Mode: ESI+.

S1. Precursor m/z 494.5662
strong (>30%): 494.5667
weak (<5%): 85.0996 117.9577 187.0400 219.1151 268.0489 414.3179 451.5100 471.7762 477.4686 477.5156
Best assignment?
Tentative composition C34H72N+. Eluted at 808 s.

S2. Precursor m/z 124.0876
strong (>30%): 124.0873 [C6H10N3+ precursor]
medium (5-30%): 84.0569 [C3H6N3+]
weak (<5%): 107.0620 [C6H7N2+]
What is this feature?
Tentative composition C6H10N3+. A better scan would help confirm this. Eluted at 828 s.
Structure candidates for C6H9N3 [M+H]+, most likely first: 2-amino-4,6-dimethylpyrimidine, Cc1cc(C)nc(N)n1: 26% | other: 74%

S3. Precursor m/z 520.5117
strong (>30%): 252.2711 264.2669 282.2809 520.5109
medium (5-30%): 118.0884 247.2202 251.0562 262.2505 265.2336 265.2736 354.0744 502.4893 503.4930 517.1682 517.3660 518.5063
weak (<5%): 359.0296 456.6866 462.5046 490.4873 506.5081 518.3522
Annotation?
Tentative composition C34H66NO2+. Another ion of the same compound would help confirm this. Eluted at 828 s.

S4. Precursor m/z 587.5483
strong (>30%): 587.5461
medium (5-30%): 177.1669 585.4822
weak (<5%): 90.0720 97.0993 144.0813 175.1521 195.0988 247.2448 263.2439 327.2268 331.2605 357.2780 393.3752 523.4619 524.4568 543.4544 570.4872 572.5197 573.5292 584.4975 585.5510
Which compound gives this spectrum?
Tentative composition C36H72N2NaO2+. Another ion of the same compound would help confirm this. Eluted at 812 s.

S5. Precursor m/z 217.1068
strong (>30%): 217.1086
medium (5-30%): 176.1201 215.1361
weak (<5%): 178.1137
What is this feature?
Likely inorganic or metal-containing ion. A better scan would help confirm this. Eluted at 833 s.

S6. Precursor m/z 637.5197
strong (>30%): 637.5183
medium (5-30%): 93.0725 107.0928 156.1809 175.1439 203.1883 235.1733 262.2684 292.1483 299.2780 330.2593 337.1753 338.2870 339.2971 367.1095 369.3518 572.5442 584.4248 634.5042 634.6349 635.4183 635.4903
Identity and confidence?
Unknown. Eluted at 807 s.

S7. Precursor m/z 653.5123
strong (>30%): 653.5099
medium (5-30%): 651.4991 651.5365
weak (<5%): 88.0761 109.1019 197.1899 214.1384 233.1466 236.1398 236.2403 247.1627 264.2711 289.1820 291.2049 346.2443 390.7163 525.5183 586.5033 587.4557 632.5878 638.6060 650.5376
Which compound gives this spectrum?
Tentative composition C40H70NaO5+. Another ion of the same compound would help confirm this. Eluted at 835 s.

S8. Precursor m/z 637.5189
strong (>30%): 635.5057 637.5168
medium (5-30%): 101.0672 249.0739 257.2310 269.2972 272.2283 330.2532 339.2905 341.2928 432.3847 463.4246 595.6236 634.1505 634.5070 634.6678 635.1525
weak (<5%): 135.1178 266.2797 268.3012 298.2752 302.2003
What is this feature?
Tentative composition C40H70NaO4+. Another ion of the same compound would help confirm this. Eluted at 805 s.

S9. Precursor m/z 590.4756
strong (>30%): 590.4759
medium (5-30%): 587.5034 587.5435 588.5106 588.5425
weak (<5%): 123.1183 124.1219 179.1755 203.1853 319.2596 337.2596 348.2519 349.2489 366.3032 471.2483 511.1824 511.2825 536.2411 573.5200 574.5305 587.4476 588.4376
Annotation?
The ion is C34H65NNaO5+. Another ion of the same compound would help confirm this. Eluted at 820 s.

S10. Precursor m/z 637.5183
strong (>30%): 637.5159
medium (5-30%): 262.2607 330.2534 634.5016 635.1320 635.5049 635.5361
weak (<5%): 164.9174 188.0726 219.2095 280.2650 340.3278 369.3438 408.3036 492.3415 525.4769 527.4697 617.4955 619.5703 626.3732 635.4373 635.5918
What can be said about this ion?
Tentative composition C40H70NaO4+. Another ion of the same compound would help confirm this. Eluted at 808 s.

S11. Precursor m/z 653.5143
strong (>30%): 587.4692 653.5104 [C40H70NaO5+ precursor]
medium (5-30%): 97.1000 188.8231 289.1786 588.4747 650.5445
weak (<5%): 107.0686 110.0364 135.1175 [C10H15+] 149.0970 [C10H13O+] 181.0892 247.1660 [C14H24NaO2+] 346.2427 347.3211 380.2664 407.2115 613.5237 [C40H69O4+] 615.5382 637.4791 [C39H66NaO5+] 640.6230 651.5429
What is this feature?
Tentative composition C40H70NaO5+. Another ion of the same compound would help confirm this. Eluted at 838 s.

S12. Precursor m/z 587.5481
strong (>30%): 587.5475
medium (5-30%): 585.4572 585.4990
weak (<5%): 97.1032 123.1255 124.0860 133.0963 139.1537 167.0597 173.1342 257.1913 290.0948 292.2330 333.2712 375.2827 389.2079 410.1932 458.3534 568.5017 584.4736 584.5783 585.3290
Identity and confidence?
The ion is C36H72N2NaO2+. Another ion of the same compound would help confirm this. Eluted at 810 s.

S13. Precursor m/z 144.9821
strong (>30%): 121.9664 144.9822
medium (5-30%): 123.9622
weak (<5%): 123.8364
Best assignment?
Tentative composition C2H7ClO3P+. Much of the strong signal is not assigned to this ion. Eluted at 807 s.

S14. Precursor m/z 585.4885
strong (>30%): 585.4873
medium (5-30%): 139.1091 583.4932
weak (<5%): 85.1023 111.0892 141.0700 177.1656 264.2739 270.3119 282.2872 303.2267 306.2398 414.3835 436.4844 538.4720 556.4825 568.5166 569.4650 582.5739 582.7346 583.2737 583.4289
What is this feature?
Fragments with one fitting formula: 141.0700 C11H9+, 85.1023 C6H13+. Eluted at 834 s.

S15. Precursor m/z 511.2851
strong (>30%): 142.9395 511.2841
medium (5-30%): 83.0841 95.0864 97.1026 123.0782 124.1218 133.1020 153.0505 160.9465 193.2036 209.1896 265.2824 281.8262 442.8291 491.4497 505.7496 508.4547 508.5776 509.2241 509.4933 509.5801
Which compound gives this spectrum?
Fragments with one fitting formula: 133.1020 C10H13+, 97.1026 C7H13+, 95.0864 C7H11+. Eluted at 817 s.

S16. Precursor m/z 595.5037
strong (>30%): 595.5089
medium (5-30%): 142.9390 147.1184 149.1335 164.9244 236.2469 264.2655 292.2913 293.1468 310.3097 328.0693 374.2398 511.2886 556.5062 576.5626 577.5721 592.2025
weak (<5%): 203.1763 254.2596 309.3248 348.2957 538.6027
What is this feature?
Fragments with one fitting formula: 149.1335 C11H17+, 147.1184 C11H15+. Eluted at 837 s.

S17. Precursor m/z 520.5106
strong (>30%): 264.2705 [C18H34N+] 520.5079 [C34H66NO2+ precursor]
medium (5-30%): 252.2719 264.2386 265.2692 282.2806 [C18H36NO+] 502.4986 [C34H64NO+]
weak (<5%): 211.2087 256.2554 256.2733 270.3079 281.8014 283.2814 307.2675 341.0406 354.0876 407.1793 454.2182 491.4784 504.3972 517.5486 518.5594
Best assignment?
The ion is C34H66NO2+. Class: Sphingolipids. A better scan would help confirm this. Eluted at 825 s.

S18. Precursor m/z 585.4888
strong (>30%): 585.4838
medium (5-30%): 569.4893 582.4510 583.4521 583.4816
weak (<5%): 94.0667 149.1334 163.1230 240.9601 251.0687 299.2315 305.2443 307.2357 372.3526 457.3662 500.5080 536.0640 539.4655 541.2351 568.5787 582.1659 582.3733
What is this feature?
Fragments with one fitting formula: 149.1334 C11H17+, 94.0667 C6H8N+. Eluted at 831 s.

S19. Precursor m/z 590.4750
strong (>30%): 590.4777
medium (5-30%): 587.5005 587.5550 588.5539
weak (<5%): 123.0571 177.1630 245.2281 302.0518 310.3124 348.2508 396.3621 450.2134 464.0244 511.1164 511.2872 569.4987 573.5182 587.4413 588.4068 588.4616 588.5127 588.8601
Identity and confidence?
The ion is C34H65NNaO5+. Another ion of the same compound would help confirm this. Eluted at 819 s.

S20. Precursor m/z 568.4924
strong (>30%): 251.2391 [C17H31O+] 310.3121 [C20H40NO+] 326.2715 [C19H36NO3+] 344.2831 [C19H38NO4+] 565.5658 568.4979 [C34H66NO5+ precursor]
medium (5-30%): 97.1014 [C7H13+] 282.2823 [C18H36NO+] 299.3099 309.3224 311.3159 327.2691 327.3357 328.2868 [C19H38NO3+] 345.2891 365.3472 489.9945 565.4379 566.4503 566.5100 566.5584 566.8859
Which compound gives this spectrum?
Tentative composition C34H66NO5+. Eluted at 819 s.
Structure candidates for C34H65NO5 [M+H]+, most likely first: CC(C)CCCCCCCCCCCC(=O)OC(CCCCCCCCCCCC(C)C)CC(=O)NCC(=O)O: 14% | other: 86%

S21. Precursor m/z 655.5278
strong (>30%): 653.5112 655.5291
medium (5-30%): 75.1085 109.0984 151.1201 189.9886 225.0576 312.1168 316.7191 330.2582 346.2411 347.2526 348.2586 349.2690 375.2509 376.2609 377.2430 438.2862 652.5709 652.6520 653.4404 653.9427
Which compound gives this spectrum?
Ranked ion formulas (unconfirmed): C37H71N2O7+, score 0.09. Eluted at 822 s.

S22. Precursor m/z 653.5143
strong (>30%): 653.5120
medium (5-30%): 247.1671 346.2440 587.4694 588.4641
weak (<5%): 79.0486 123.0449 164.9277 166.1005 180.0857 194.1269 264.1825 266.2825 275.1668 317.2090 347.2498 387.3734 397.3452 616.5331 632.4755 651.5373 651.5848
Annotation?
Tentative composition C40H70NaO5+. Another ion of the same compound would help confirm this. Eluted at 837 s.

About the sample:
Source: Mus musculus
Acquired on: maXis
Preparation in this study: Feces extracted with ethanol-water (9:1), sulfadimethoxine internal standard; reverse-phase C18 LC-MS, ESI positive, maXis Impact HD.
Material: feces
Extract: ethanol-water (9:1)
Method: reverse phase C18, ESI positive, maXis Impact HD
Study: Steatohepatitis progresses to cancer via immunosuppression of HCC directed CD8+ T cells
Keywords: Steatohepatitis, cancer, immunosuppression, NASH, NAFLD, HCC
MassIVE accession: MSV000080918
